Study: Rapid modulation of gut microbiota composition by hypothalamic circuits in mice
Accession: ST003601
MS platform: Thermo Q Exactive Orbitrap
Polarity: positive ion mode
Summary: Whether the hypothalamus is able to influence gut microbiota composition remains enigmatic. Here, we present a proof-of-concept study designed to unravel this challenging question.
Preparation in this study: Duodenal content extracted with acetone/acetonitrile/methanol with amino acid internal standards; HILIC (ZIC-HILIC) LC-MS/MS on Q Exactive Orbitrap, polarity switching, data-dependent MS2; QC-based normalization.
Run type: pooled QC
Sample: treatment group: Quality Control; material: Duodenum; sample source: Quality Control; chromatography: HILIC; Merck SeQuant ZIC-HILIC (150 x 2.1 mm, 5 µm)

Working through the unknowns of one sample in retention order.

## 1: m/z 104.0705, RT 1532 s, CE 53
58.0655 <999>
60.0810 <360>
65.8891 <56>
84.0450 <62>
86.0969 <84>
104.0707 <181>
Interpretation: Peaks explained: 60.0810 C3H10N+, 58.0655 C3H8N+. Likely formula C4H9NO2 ([M+H]+, ion C4H10NO2+). The spectrum may be mixed.
Chance of each structure for C4H9NO2 [M+H]+: Dimethylglycine, CN(C)CC(=O)O: 0.27 | N-Ethylglycine, CCNCC(=O)O: 0.05 | 3-amino-1-hydroxybutan-2-one, CC(N)C(=O)CO: 0.04 | none of these: 0.64

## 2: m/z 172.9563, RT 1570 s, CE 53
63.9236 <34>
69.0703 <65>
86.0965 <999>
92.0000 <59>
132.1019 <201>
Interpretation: No annotation. The spectrum may be mixed.

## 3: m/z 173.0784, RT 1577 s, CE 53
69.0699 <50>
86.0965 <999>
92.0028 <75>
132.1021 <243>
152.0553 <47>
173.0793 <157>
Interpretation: No confident match or formula. The spectrum may be mixed.

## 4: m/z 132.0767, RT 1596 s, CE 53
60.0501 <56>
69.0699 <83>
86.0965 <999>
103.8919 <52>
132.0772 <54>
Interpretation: Composition C4H10N3O2+; not identified further. This scan alone may not settle the call. Much of the strong signal is not assigned to this ion. The spectrum may be mixed.

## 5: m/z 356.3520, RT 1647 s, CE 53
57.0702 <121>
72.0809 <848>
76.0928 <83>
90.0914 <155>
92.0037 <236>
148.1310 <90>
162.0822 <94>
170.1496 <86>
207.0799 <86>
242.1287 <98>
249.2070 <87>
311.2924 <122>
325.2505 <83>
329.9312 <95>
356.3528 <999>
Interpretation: Likely formula C22H45NO2 ([M+H]+, ion C22H46NO2+). Likely class: Fatty Acyls. This scan alone may not settle the call.
Chance of each structure for C22H45NO2 [M+H]+: 2-(dimethylamino)ethyl octadecanoate, CCCCCCCCCCCCCCCCCC(=O)OCCN(C)C: 0.15 | none of these: 0.85

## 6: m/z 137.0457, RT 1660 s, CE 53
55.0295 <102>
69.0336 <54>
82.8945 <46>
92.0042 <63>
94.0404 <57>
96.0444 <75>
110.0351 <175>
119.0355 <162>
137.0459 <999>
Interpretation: Assigned ions: 119.0355 C5H3N4+, 110.0351 C4H4N3O+, 55.0295 C2H3N2+. Likely Hypoxanthine, Oc1ncnc2nc[nH]c12 (C5H4N4O, [M+H]+). Likely class: Imidazopyrimidines.
Chance of each structure for C5H4N4O [M+H]+: Hypoxanthine, Oc1ncnc2nc[nH]c12: 0.77 | Allopurinol, Oc1ncnc2n[nH]cc12: 0.05 | none of these: 0.18

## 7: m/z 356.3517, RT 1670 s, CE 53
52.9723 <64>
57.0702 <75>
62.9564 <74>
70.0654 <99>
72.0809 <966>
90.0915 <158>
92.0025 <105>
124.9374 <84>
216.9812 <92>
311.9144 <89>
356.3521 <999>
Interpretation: Likely formula C22H45NO2 ([M+H]+, ion C22H46NO2+). Likely class: Fatty Acyls.
Chance of each structure for C22H45NO2 [M+H]+: 2-(dimethylamino)ethyl octadecanoate, CCCCCCCCCCCCCCCCCC(=O)OCCN(C)C: 0.21 | none of these: 0.79

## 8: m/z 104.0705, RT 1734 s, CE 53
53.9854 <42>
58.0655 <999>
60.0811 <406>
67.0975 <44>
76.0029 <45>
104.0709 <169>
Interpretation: Fragments: 60.0811 C3H10N+, 58.0655 C3H8N+. Likely formula C4H9NO2 ([M+H]+, ion C4H10NO2+). Likely class: Carboxylic acids and derivatives. The spectrum may be mixed.
Chance of each structure for C4H9NO2 [M+H]+: Dimethylglycine, CN(C)CC(=O)O: 0.27 | N-Ethylglycine, CCNCC(=O)O: 0.05 | 3-amino-1-hydroxybutan-2-one, CC(N)C(=O)CO: 0.03 | none of these: 0.65
